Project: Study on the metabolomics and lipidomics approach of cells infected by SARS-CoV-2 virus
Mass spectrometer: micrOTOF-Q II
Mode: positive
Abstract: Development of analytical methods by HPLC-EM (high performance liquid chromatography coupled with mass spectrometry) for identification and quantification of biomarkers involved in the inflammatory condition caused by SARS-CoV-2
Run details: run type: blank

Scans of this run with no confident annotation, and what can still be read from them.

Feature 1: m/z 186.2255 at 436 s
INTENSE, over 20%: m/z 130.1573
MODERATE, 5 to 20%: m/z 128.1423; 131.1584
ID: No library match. Formula: undetermined.

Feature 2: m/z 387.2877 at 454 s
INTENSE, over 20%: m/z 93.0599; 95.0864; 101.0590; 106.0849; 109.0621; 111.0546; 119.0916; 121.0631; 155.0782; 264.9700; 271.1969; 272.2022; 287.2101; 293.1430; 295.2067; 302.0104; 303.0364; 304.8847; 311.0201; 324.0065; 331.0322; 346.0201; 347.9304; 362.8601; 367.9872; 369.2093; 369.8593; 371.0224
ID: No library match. Formula: undetermined. By mass alone: 111.0546 C5H7N2O+, 106.0849 C4H12NO2+.

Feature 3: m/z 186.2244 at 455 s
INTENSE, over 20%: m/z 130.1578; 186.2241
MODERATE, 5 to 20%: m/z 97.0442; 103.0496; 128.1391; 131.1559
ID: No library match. Formula: undetermined.

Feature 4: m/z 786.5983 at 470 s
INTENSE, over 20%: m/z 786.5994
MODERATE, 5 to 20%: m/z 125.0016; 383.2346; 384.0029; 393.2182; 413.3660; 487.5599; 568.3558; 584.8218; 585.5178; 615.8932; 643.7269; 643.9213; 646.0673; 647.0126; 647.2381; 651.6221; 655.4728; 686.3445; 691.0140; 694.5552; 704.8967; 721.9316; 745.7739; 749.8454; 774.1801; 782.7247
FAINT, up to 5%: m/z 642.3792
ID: Tentative composition C44H85NO8P+. This scan alone may not settle the call.

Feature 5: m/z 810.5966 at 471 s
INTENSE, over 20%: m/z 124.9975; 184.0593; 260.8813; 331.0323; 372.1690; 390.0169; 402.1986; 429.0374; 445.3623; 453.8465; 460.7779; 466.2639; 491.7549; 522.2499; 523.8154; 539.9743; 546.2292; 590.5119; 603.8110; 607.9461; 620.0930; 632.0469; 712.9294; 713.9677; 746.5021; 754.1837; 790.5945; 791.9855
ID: Tentative composition C46H85NO8P+. Some main peaks are unassigned, so the spectrum may be mixed.

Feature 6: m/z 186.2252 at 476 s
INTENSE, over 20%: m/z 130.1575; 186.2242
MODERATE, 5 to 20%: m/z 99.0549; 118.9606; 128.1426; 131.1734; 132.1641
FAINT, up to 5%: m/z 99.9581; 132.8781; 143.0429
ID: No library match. Formula: undetermined.

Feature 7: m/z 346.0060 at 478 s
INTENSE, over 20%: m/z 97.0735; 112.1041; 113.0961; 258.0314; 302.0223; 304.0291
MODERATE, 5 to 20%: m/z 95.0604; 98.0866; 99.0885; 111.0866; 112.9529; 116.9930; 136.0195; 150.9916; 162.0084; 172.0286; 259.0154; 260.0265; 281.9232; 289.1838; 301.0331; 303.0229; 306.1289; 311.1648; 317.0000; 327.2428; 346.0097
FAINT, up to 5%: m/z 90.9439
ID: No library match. Formula: undetermined. By mass alone: 113.0961 C7H13O+, 95.0604 C5H7N2+.

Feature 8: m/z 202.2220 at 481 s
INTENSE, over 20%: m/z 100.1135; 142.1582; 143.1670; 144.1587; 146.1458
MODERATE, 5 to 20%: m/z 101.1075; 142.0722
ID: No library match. Formula: undetermined.

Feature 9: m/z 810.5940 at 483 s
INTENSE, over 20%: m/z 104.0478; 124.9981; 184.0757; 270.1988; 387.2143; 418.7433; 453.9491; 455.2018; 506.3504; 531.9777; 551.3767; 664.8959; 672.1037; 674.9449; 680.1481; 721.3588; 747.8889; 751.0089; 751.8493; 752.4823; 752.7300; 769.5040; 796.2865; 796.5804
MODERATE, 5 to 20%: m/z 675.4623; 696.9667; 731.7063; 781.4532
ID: C46H85NO8P+; most likely C46H84NO8P as [M+H]+. No structure assigned.

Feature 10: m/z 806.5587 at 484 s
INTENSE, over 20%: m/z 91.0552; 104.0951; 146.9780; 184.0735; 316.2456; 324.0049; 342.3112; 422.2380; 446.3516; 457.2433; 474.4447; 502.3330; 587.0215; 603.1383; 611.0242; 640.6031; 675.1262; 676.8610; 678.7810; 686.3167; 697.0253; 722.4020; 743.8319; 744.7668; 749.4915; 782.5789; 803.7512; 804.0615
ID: Tentative composition C46H81NO8P+. This scan alone may not settle the call. Some main peaks are unassigned, so the spectrum may be mixed.

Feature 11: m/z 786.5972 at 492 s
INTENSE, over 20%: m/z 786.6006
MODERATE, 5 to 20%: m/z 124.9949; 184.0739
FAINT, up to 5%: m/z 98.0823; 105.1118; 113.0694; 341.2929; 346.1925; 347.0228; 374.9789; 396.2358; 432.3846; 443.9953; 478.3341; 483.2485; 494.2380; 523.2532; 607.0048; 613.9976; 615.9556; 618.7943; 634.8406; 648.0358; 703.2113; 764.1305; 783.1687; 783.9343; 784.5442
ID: Tentative composition C44H85NO8P+.

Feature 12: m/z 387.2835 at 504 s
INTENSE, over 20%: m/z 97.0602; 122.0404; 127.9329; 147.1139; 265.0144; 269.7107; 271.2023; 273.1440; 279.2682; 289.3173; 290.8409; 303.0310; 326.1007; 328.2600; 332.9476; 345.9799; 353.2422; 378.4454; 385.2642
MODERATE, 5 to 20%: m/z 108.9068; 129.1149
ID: Tentative composition C25H39O3+. This scan alone may not settle the call.

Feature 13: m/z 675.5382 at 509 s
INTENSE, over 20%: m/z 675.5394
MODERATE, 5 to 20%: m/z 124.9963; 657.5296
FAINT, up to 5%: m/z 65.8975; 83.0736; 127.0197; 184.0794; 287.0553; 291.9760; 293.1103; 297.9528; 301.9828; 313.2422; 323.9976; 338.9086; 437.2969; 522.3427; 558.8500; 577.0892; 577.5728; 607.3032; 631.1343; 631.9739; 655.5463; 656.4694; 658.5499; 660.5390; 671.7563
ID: The ion is C37H76N2O6P+.

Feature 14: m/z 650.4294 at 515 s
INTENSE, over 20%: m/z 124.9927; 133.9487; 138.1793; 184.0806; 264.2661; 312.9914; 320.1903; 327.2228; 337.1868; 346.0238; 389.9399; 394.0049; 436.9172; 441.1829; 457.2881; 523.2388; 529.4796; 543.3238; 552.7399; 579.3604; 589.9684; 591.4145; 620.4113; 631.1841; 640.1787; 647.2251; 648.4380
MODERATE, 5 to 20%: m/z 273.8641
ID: Tentative composition C33H65NO9P+. This scan alone may not settle the call.

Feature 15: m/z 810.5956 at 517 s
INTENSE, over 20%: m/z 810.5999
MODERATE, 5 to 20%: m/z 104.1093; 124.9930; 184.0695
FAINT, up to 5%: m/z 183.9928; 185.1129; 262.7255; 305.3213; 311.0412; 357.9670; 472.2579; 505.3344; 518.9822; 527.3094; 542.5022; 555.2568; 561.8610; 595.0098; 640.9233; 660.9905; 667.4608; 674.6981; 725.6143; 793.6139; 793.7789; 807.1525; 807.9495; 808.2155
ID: The ion is C46H85NO8P+.

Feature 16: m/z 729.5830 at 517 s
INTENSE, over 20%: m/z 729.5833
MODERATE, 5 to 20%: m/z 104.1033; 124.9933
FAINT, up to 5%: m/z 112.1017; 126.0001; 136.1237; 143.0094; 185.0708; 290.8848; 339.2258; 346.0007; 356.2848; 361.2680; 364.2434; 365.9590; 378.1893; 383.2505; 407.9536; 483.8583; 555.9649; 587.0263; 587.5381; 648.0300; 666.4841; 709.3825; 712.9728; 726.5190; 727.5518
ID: Tentative composition C41H82N2O6P+. This scan alone may not settle the call.

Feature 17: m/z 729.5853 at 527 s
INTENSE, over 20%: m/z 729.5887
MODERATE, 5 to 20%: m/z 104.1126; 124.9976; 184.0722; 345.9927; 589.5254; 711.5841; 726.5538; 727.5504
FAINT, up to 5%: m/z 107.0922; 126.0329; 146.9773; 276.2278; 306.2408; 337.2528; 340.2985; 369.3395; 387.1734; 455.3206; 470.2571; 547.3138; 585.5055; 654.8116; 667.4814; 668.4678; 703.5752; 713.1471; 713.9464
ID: Tentative composition C41H82N2O6P+.

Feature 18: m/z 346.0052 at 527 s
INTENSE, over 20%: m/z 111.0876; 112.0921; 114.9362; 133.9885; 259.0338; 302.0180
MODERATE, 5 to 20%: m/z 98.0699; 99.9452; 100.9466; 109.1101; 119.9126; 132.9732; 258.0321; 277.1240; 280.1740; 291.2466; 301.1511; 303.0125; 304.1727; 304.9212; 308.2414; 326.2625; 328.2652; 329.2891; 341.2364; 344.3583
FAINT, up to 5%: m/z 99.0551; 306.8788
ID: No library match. Formula: undetermined. Losses from the precursor: CO2 to 302.0180. By mass alone: 98.0699 C4H8N3+.

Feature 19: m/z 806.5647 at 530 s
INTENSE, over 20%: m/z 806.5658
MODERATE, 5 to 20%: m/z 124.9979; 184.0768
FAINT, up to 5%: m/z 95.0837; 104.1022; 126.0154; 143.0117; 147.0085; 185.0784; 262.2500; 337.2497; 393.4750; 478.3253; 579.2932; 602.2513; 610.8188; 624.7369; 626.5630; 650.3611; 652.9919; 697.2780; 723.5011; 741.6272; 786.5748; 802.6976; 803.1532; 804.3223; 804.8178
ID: Tentative composition C46H81NO8P+. This scan alone may not settle the call.
